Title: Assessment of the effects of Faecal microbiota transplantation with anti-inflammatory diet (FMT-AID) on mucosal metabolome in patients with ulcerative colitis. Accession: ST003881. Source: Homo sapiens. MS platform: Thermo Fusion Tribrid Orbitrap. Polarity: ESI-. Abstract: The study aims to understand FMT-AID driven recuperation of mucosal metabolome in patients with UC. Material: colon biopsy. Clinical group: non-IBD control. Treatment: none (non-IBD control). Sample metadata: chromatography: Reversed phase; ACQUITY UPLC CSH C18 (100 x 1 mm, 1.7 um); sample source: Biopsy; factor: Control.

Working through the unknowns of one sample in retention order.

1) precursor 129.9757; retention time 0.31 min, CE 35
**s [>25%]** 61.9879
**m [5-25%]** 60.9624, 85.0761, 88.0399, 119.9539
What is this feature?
Unknown.

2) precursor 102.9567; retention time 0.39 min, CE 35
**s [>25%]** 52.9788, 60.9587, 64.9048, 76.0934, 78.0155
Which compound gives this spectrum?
Reads as inorganic or metal-containing ion. (p = 0.65) The spectrum may be mixed.

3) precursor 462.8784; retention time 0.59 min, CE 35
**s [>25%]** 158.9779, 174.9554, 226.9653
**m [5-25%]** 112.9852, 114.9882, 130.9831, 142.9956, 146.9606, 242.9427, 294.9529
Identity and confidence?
Reads as inorganic or metal-containing ion. (p = 0.65)

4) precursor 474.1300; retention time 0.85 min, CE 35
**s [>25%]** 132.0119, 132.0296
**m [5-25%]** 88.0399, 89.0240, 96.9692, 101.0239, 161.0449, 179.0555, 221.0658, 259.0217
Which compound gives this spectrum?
No confident match or formula.

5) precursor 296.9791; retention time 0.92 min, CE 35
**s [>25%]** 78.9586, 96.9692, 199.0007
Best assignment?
Composition C4H11O11P2-; not identified further. (p = 0.98).
Peaks: 199.0007 C4H8O7P- loss of H3PO4; 96.9692 H2O4P-; 78.9586 O3P-

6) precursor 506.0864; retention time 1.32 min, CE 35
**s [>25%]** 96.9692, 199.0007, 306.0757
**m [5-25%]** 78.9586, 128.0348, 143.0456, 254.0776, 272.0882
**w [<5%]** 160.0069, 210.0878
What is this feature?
Ranked ion formulas (unconfirmed): C14H25N3O13PS-, score 0.64. Top candidate: [M-H]- of C14H26N3O13PS. If C14H25N3O13PS-: assigned ions: 210.0878 C9H12N3O3-, 199.0007 C4H8O7P-, 143.0456 C5H7N2O3-, 128.0348 C5H6NO3-, 96.9692 H2O4P-, 78.9586 O3P-.

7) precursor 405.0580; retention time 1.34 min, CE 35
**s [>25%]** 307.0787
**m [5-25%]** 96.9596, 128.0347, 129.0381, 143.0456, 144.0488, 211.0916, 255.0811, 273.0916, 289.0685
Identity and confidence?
Losses from the precursor: H3PO4 to 307.0787.

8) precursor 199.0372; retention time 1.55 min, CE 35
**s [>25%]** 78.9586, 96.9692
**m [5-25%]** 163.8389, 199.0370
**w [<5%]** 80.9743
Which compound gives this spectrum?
Likely formula C5H13O6P ([M-H]-, ion C5H12O6P-). (p = 0.90) The spectrum may be mixed.
Candidates for C5H13O6P [M-H]-, with the chance of each: [(2R,3S)-2,3,4-trihydroxypentyl] dihydrogen phosphite, CC(O)C(O)C(O)COP(O)O (9%); OCC(CO)(CO)COP(O)O (4%); none of these (87%)
Peaks: 199.0370 precursor; 96.9692 H2O4P-; 78.9586 O3P-

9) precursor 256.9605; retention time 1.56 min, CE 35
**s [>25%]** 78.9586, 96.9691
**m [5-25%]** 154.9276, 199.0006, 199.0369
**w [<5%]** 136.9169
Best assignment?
Reads as inorganic or metal-containing ion. (p = 0.80)

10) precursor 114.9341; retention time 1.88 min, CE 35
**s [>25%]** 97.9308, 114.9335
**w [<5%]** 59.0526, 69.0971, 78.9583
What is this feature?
Reads as inorganic or metal-containing ion. (p = 0.65)

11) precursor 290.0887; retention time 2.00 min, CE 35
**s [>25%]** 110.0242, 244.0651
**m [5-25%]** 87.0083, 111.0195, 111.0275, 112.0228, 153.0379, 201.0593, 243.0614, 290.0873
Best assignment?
Tentative composition C11H16NO8-. Much of the strong signal is not assigned to this ion. The spectrum may be mixed.

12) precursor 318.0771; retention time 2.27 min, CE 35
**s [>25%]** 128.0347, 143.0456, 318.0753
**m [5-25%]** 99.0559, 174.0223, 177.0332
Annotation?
Tentatively NC(CSCN1C(=O)CCC1C(=O)O)C(=O)NCC(=O)O or a related isomer (C11H17N3O6S, [M-H]-). Class: Carboxylic acids and derivatives. (p = 0.57).
Candidates for C11H17N3O6S [M-H]-, with the chance of each: NC(CSCN1C(=O)CCC1C(=O)O)C(=O)NCC(=O)O (57%); none of these (43%)
Peaks: 318.0753 precursor; 177.0332 C5H9N2O3S-; 174.0223 C6H8NO3S-; 143.0456 C5H7N2O3-; 128.0347 C5H6NO3-; 99.0559 C4H7N2O-

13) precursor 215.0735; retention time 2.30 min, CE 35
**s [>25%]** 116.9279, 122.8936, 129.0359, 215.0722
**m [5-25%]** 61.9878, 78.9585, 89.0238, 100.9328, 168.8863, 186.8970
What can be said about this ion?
Not annotated.

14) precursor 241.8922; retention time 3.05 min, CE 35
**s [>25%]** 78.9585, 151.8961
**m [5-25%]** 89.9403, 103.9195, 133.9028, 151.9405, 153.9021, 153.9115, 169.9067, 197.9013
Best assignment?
Reads as inorganic or metal-containing ion. (p = 0.80)

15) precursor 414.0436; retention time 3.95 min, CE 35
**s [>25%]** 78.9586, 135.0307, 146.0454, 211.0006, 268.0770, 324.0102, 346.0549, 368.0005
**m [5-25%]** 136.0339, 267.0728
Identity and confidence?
Likely 3'-AMP, Nc1ncnc2c1ncn2C1OC(CO)C(OP(=O)(O)O)C1O or a close isomer (C10H14N5O7P, [M-H+HCOONa]-). This ion alone may not settle the call. (p = 0.81).
Peaks: 368.0005 C9H8N5NaO8P- loss of C2H6O; 346.0549 C10H13N5O7P- loss of CHNaO2; 267.0728 C10H11N4O5-; 78.9586 O3P-

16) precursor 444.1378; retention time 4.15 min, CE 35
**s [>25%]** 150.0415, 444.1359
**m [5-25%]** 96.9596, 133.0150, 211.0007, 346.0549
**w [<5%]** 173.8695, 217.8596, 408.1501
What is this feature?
Tentative composition C16H22N5O10-. This ion alone may not settle the call. (p = 0.86).
Peaks: 444.1359 precursor; 150.0415 C5H4N5O-

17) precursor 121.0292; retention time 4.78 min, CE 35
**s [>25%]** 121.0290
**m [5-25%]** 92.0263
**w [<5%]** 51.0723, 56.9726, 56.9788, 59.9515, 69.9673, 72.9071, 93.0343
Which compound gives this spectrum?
Tentatively 4-hydroxybenzaldehyde, O=Cc1ccc(O)cc1 (C7H6O2, [M-H]-). (p = 0.60).
Candidates for C7H6O2 [M-H]-, with the chance of each: 4-hydroxybenzaldehyde, O=Cc1ccc(O)cc1 (60%); none of these (40%)
Peaks: 121.0290 precursor; 93.0343 C6H5O- loss of CO; 92.0263 C6H4O-•

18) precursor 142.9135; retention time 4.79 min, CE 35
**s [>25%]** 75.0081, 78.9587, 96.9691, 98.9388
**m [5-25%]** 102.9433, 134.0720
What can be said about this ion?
Reads as inorganic or metal-containing ion. (p = 0.80) The spectrum may be mixed.

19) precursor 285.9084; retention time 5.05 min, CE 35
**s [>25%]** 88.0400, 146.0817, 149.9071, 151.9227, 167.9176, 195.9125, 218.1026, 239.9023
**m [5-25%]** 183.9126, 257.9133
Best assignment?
Reads as inorganic or metal-containing ion. (p = 0.80)

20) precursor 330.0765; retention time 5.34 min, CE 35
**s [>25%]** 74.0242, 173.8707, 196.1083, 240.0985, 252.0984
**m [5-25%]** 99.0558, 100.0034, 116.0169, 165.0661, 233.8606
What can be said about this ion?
Likely formula C12H17N3O6S ([M-H]-, ion C12H16N3O6S-). Class: Carboxylic acids and derivatives. This scan alone may not settle the call. (p = 0.92).
Peaks: 252.0984 C11H14N3O4- loss of CH2O2S; 240.0985 C10H14N3O4- loss of C2H2O2S; 196.1083 C9H14N3O2-; 165.0661 C8H9N2O2-; 116.0169 C4H6NOS-; 100.0034 C3H2NO3-; 99.0558 C4H7N2O-; 74.0242 C2H4NO2-

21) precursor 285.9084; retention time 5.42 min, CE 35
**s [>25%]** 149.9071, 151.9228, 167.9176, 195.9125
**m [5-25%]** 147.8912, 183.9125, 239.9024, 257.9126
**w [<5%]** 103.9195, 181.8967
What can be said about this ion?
Reads as inorganic or metal-containing ion. (p = 0.80)

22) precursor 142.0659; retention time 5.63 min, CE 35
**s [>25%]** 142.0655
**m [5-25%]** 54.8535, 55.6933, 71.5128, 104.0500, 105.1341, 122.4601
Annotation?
Tentative composition C10H8N-. This scan alone may not settle the call.

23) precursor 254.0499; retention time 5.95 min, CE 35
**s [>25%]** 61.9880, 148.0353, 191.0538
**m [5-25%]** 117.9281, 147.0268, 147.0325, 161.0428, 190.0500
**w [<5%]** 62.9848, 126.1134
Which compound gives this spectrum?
Composition C10H9N2O6-; not identified further. The selected precursor is its M+1 isotope peak.

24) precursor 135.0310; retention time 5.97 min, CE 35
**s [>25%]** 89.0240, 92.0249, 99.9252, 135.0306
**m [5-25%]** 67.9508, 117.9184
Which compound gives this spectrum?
Composition C4H7O5-; not identified further. This scan alone may not settle the call. The spectrum may be mixed.

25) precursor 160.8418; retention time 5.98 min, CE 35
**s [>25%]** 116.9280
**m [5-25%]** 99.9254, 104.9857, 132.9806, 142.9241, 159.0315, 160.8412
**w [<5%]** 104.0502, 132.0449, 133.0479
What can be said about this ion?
Reads as inorganic or metal-containing ion. (p = 0.80) The spectrum may be mixed.

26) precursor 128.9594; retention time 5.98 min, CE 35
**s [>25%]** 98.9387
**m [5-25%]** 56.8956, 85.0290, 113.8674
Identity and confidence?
Reads as inorganic or metal-containing ion. (p = 0.65) The spectrum may be mixed.

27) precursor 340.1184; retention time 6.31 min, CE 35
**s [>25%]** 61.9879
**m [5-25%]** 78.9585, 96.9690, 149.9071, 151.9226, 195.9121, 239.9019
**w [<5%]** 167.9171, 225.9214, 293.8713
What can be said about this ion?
Ranked ion formulas (unconfirmed): C12H23NO8P-, score 0.23.

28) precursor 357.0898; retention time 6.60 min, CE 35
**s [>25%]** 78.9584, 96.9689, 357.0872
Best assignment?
[M-H]- of C11H23N2O7PS, probably Phosphopantetheine, CC(C)(COP(=O)(O)O)C(O)C(=O)NCCC(=O)NCCS. Class: Organic phosphoric acids and derivatives. (p = 0.80).
Candidates for C11H23N2O7PS [M-H]-, with the chance of each: Phosphopantetheine, CC(C)(COP(=O)(O)O)C(O)C(=O)NCCC(=O)NCCS (80%); none of these (20%)
Peaks: 357.0872 precursor; 96.9689 H2O4P- dihydrogen phosphate; 78.9584 O3P- metaphosphate

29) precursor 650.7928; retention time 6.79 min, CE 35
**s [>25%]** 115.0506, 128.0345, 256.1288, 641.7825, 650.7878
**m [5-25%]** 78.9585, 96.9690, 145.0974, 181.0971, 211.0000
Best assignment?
No annotation.

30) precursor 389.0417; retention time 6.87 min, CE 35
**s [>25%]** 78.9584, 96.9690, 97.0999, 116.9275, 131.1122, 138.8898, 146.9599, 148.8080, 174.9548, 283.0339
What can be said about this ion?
Reads as inorganic or metal-containing ion. (p = 0.65)

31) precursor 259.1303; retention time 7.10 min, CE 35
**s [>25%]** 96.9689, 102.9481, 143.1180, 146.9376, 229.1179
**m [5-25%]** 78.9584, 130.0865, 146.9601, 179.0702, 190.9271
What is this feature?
Composition C11H19N2O5-; not identified further. Much of the strong signal is not assigned to this ion. The spectrum may be mixed.

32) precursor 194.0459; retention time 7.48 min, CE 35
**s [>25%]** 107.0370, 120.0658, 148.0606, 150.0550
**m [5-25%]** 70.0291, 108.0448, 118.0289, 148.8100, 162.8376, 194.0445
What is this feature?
[M-H]- of C9H9NO4, probably N-Acetyl Mesalazine, CC(=O)Nc1ccc(O)c(C(=O)O)c1. This scan alone may not settle the call. (p = 0.84).
Candidates for C9H9NO4 [M-H]-, with the chance of each: N-Acetyl Mesalazine, CC(=O)Nc1ccc(O)c(C(=O)O)c1 (84%); none of these (16%)
Peaks: 194.0445 precursor; 150.0550 C8H8NO2- loss of CO2; 118.0289 C7H4NO- loss of C2H4O3; 108.0448 C6H6NO- loss of C3H2O3; 107.0370 C6H5NO-•; 70.0291 C3H4NO-

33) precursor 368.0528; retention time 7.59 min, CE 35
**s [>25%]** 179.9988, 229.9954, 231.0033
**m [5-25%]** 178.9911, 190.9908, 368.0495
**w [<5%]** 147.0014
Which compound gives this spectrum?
Likely formula C15H13F2N3O4S ([M-H]-, ion C15H12F2N3O4S-). Class: Benzimidazoles. (p = 0.97).
Candidates for C15H13F2N3O4S [M-H]-, with the chance of each: COc1c(CS(=O)c2nc3ccc(OC(F)F)cc3[nH]2)[nH]ccc1=O (24%); COc1ccnc(CS(=O)c2nc3ccc(OC(F)F)cc3[nH]2)c1O (in silico) (4%); none of these (72%)

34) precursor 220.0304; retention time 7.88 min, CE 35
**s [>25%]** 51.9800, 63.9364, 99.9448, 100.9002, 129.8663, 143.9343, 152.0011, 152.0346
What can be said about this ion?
Reads as inorganic or metal-containing ion. (p = 0.65) The spectrum may be mixed.
